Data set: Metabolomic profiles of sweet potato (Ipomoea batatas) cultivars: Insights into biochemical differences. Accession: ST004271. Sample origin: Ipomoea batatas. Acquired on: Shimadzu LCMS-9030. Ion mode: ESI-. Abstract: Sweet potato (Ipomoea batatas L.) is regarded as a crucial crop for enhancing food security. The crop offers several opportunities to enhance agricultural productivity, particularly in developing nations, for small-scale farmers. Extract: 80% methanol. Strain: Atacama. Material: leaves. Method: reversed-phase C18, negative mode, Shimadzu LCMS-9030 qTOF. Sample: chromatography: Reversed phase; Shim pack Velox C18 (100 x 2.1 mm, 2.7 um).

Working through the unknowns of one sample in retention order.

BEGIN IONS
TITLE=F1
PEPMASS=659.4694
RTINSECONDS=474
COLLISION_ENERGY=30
255.2330 100 C16H31O2-
423.2521 92 C20H40O7P-
253.2173 30 C16H29O2-
167.0130 19
END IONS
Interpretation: Tentatively CCCCCCC=CCCCCCCCC(=O)OC(COC(=O)CCCCCCCCCCCCCCC)COP(=O)(O)OC or a related isomer (C36H69O8P, [M-H]-). Likely class: Glycerophospholipids.
Structure candidates for C36H69O8P [M-H]-, most likely first: CCCCCCC=CCCCCCCCC(=O)OC(COC(=O)CCCCCCCCCCCCCCC)COP(=O)(O)OC (0.54); none of these (0.46)

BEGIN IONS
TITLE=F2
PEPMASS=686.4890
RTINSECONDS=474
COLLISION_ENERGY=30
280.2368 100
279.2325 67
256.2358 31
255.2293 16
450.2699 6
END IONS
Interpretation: Composition C38H70O8P-; not identified further. The selected precursor is its M+1 isotope peak.

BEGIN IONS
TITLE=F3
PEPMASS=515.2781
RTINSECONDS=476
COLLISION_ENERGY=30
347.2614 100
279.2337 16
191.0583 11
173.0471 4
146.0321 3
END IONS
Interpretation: No annotation.

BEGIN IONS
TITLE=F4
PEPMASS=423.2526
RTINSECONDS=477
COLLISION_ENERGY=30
255.2331 100 C16H31O2-
167.0111 6 C4H8O5P-
110.9852 3
185.0217 1
END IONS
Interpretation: Tentatively CCCCCCCCCCCCCCCC(=O)OCC(O)COP(=O)(O)OC or a related isomer (C20H41O7P, [M-H]-). Likely class: Glycerophospholipids.
Structure candidates for C20H41O7P [M-H]-, most likely first: CCCCCCCCCCCCCCCC(=O)OCC(O)COP(=O)(O)OC (0.56); CCCCCCCCCCCCCCCC(=O)OC(CO)COP(=O)(O)OC (in silico) (0.04); (2-methoxy-3-phosphonooxypropyl) hexadecanoate, CCCCCCCCCCCCCCCC(=O)OCC(COP(=O)(O)O)OC (0.04); none of these (0.36)

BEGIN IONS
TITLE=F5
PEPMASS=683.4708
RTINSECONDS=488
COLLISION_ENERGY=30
277.2175 100 C18H29O2-
255.2330 44 C16H31O2-
279.2334 15 C18H31O2-
447.2548 9
277.9467 4
END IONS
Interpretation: Likely formula C38H69O8P ([M-H]-, ion C38H68O8P-). Likely class: Glycerophospholipids.
Structure candidates for C38H69O8P [M-H]-, most likely first: CCC=CCC=CCC=CCCCCCCCC(=O)OC(COC(=O)CCCCCCCCCCCCCCC)COP(=O)(O)OC (0.28); CCC=CCC=CCC=CCCCCCCCC(=O)OCC(COP(=O)(O)OC)OC(=O)CCCCCCCCCCCCCCC (in silico) (0.04); none of these (0.68)

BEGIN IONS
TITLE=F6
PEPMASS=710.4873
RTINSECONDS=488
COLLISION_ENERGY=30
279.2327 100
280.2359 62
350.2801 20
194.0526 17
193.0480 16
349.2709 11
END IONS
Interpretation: Composition C40H70O8P-; not identified further. The selected precursor is its M+1 isotope peak.

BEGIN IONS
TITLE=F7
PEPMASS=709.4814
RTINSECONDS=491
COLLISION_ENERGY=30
279.2332 100 C18H31O2-
349.2748 21 C22H37O3-
193.0500 12 C10H9O4-
517.2925 10 C26H46O8P-
447.2519 6 C22H40O7P-
347.2593 6 C22H35O3-
541.3173 6
709.4793 5 C40H70O8P- (precursor)
192.0421 4
281.2443 4
277.2161 3
278.2198 3
280.2344 3
515.2807 3
347.1648 2
279.7291 2
END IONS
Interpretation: Likely formula C40H71O8P ([M-H]-, ion C40H70O8P-).

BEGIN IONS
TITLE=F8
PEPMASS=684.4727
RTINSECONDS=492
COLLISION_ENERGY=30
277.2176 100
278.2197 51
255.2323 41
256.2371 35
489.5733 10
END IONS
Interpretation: Probably PA 35:3, C38H69O8P, as [M-H]-. The selected precursor is its M+1 isotope peak.

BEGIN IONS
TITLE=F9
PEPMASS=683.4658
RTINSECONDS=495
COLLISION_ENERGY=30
277.2172 100 C18H29O2-
255.2339 25 C16H31O2-
279.2325 15 C18H31O2-
683.4651 7 C38H68O8P- (precursor)
END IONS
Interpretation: Likely formula C38H69O8P ([M-H]-, ion C38H68O8P-). Likely class: Glycerophospholipids.
Structure candidates for C38H69O8P [M-H]-, most likely first: CCC=CCC=CCC=CCCCCCCCC(=O)OC(COC(=O)CCCCCCCCCCCCCCC)COP(=O)(O)OC (0.28); CCC=CCC=CCC=CCCCCCCCC(=O)OCC(COP(=O)(O)OC)OC(=O)CCCCCCCCCCCCCCC (in silico) (0.04); none of these (0.68)

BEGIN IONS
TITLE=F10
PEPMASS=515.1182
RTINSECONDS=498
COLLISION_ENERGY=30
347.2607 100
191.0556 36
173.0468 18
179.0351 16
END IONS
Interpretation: Composition C25H23O12-; not identified further. Much of the strong signal is not assigned to this ion. The spectrum may be mixed.

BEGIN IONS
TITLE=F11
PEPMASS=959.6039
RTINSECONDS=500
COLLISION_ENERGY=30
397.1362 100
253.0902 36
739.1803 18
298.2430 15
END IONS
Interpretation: Tentative composition C54H88O12P-.

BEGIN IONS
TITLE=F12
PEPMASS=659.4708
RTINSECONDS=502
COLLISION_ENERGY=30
255.2325 100 C16H31O2-
423.2518 78 C20H40O7P-
253.2192 30
167.0094 13
END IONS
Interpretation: Tentatively CCCCCCC=CCCCCCCCC(=O)OC(COC(=O)CCCCCCCCCCCCCCC)COP(=O)(O)OC or a related isomer (C36H69O8P, [M-H]-).
Structure candidates for C36H69O8P [M-H]-, most likely first: CCCCCCC=CCCCCCCCC(=O)OC(COC(=O)CCCCCCCCCCCCCCC)COP(=O)(O)OC (0.54); none of these (0.46)

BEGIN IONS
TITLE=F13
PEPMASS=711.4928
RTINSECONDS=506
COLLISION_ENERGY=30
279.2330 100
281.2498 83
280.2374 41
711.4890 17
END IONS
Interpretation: Composition C40H70O8P-; not identified further. The selected precursor is its M+2 isotope peak.

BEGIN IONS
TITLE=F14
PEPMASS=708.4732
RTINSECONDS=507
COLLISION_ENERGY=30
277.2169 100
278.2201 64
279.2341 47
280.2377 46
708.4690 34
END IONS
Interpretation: Composition C40H68O8P-; not identified further. The selected precursor is its M+1 isotope peak.

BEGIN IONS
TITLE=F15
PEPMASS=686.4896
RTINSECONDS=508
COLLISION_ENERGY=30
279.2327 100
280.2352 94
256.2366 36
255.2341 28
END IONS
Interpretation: Composition C38H70O8P-; not identified further. The selected precursor is its M+1 isotope peak.

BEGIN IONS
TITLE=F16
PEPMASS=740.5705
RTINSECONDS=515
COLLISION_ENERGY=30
560.5050 100 C36H66NO3-
740.5677 57 C42H78NO9- (precursor)
578.5205 49
665.1851 15
END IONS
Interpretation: Likely formula C42H79NO9 ([M-H]-, ion C42H78NO9-). A better scan would help confirm this.

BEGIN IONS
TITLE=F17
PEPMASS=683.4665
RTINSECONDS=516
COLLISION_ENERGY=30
277.2182 100 C18H29O2-
255.2321 37 C16H31O2-
279.2331 23 C18H31O2-
212.8595 7
END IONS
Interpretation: Likely formula C38H69O8P ([M-H]-, ion C38H68O8P-).
Structure candidates for C38H69O8P [M-H]-, most likely first: CCC=CCC=CCC=CCCCCCCCC(=O)OC(COC(=O)CCCCCCCCCCCCCCC)COP(=O)(O)OC (0.28); CCC=CCC=CCC=CCCCCCCCC(=O)OCC(COP(=O)(O)OC)OC(=O)CCCCCCCCCCCCCCC (in silico) (0.04); none of these (0.68)

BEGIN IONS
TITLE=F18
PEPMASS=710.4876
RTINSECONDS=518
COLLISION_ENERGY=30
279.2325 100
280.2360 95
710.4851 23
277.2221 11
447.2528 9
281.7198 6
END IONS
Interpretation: Composition C40H70O8P-; not identified further. The selected precursor is its M+1 isotope peak.

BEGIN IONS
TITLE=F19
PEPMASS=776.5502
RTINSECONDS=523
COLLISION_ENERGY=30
740.5695 100 C42H78NO9- (HCl lost)
776.5470 38 C42H79ClNO9- (precursor)
560.5070 11 C36H66NO3-
578.5149 11 C36H68NO4-
675.7882 6
END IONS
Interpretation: Probably HexCer 36:2;O3, C42H79NO9, as [M+Cl]-.
